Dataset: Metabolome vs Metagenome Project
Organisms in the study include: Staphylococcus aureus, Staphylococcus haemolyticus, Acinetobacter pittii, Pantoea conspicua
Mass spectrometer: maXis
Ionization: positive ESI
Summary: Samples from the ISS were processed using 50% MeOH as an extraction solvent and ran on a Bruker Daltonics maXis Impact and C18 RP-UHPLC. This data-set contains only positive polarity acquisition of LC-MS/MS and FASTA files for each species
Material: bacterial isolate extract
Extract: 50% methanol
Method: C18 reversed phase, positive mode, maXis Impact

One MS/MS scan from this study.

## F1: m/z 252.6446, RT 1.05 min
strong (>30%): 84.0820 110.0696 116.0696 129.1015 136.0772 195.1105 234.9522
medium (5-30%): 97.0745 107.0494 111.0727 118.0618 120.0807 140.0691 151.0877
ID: Formula: undetermined. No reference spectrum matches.
